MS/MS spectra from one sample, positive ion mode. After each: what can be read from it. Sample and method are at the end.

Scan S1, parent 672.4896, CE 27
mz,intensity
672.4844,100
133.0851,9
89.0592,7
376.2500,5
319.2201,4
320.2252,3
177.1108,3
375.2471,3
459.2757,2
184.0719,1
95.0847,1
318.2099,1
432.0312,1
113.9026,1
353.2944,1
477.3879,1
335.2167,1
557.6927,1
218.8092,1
Ion formula probably C33H70NO12+. The call may need more than this one scan. tR 455 s.
Peaks:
- 672.4844 = precursor
- 459.2757 = C20H43O11+
- 184.0719 = C9H12O4+•
- 177.1108 = C8H17O4+
- 133.0851 = C6H13O3+
- 95.0847 = C7H11+
- 89.0592 = C4H9O2+

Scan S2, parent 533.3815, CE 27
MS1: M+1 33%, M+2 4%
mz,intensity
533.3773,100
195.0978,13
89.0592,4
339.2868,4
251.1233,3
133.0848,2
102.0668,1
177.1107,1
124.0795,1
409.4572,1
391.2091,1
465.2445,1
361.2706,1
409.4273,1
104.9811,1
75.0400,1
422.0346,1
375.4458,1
Ion formula probably C30H54NaO6+. tR 454 s.
Peaks:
- 533.3773 = precursor
- 361.2706 = C23H37O3+
- 339.2868 = C21H39O3+
- 251.1233 = C12H20NaO4+
- 195.0978 = C9H16NaO3+
- 104.9811 = C2HO5+

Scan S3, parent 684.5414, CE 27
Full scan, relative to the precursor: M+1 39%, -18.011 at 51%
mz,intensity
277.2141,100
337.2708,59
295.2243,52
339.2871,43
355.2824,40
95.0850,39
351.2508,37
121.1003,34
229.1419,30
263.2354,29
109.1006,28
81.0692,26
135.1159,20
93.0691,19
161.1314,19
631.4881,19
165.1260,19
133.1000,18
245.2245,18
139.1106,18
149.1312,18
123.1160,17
Tentative formulas, best first: C39H74NO8+ 0.89. Under C39H74NO8+: assigned ions: 631.4881 C39H67O6+, 355.2824 C21H39O4+, 351.2508 C21H35O4+, 339.2871 C21H39O3+, 337.2708 C21H37O3+, 295.2243 C18H31O3+, 277.2141 C18H29O2+, 263.2354 C18H31O+, 245.2245 C18H29+, 229.1419 C12H21O4+, 165.1260 C11H17O+, 161.1314 C12H17+, 149.1312 C11H17+, 139.1106 C9H15O+, 135.1159 C10H15+, 133.1000 C10H13+, 123.1160 C9H15+, 121.1003 C9H13+, 109.1006 C8H13+, 95.0850 C7H11+, 93.0691 C7H9+, 81.0692 C6H9+. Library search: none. tR 459 s.

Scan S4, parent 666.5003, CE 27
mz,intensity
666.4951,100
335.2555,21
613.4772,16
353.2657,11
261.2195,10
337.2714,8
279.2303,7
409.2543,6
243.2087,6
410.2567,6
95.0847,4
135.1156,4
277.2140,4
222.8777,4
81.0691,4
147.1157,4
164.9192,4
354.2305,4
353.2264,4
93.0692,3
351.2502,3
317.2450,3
Fragments with one fitting formula: 147.1157 C11H15+, 135.1156 C10H15+, 95.0847 C7H11+, 93.0692 C7H9+, 81.0691 C6H9+. Formula: undetermined. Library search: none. The spectrum may be mixed. tR 461 s.

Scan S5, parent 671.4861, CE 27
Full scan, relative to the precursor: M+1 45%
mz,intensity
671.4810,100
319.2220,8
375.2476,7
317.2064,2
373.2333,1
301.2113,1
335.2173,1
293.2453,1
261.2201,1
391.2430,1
Ion formula probably C39H68NaO7+. tR 462 s.
Peaks:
- 671.4810 = precursor
- 391.2430 = C21H36NaO5+
- 375.2476 = C21H36NaO4+
- 373.2333 = C21H34NaO4+
- 335.2173 = C18H32NaO4+
- 319.2220 = C18H32NaO3+
- 317.2064 = C18H30NaO3+
- 301.2113 = C18H30NaO2+
- 293.2453 = C19H33O2+
- 261.2201 = C18H29O+

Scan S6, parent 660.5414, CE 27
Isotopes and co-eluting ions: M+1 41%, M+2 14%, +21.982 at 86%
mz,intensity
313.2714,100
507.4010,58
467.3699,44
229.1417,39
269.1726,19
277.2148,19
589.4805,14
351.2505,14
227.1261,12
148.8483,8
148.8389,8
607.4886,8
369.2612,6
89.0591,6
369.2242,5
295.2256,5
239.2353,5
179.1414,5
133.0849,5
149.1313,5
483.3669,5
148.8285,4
Ion formula probably C37H74NO8+. tR 461 s.
Peaks:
- 607.4886 = C37H67O6+ (loss of 2 H2O + NH3)
- 589.4805 = C37H65O5+ (loss of H9NO3)
- 351.2505 = C21H35O4+
- 313.2714 = C19H37O3+
- 295.2256 = C18H31O3+
- 277.2148 = C18H29O2+
- 269.1726 = C15H25O4+
- 239.2353 = C16H31O+
- 229.1417 = C12H21O4+
- 227.1261 = C12H19O4+
- 179.1414 = C12H19O+
- 149.1313 = C11H17+

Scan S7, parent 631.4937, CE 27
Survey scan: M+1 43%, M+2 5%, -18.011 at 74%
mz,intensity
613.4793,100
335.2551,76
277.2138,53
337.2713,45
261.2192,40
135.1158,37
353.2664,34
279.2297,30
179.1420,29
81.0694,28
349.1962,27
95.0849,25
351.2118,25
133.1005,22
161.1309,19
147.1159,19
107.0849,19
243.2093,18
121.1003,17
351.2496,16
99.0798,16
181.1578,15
Ion formula probably C39H67O6+. tR 457 s.
Peaks:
- 613.4793 = C39H65O5+ (loss of H2O)
- 353.2664 = C21H37O4+
- 351.2496 = C21H35O4+
- 337.2713 = C21H37O3+
- 335.2551 = C21H35O3+
- 279.2297 = C18H31O2+
- 277.2138 = C18H29O2+
- 261.2192 = C18H29O+
- 243.2093 = C18H27+
- 181.1578 = C12H21O+
- 179.1420 = C12H19O+
- 161.1309 = C12H17+
- 147.1159 = C11H15+
- 135.1158 = C10H15+
- 133.1005 = C10H13+
- 121.1003 = C9H13+
- 107.0849 = C8H11+
- 99.0798 = C6H11O+
- 95.0849 = C7H11+
- 81.0694 = C6H9+

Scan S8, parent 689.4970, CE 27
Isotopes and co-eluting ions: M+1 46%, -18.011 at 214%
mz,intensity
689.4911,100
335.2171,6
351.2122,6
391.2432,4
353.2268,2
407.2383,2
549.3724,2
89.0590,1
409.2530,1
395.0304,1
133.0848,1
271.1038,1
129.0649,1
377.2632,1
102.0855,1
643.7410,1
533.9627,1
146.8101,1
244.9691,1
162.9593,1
Fragments with one fitting formula: 133.0848 C6H13O3+, 129.0649 C5H9N2O2+, 89.0590 C4H9O2+. Possible markers: 89.0590 (polyethylene glycol unit). Formula: undetermined. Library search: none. tR 461 s.

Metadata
Sample origin: Helicoverpa armigera
MS platform: Thermo Fusion Tribrid Orbitrap
Run details: treatment: artificial diet (control); method: positive mode; medium: artificial diet; material: whole larvae; time: early response (0.5-6 h); chromatography: Reversed phase; ACQUITY UPLC HSS T3 (100 x 2.1mm,1.8um)
Study: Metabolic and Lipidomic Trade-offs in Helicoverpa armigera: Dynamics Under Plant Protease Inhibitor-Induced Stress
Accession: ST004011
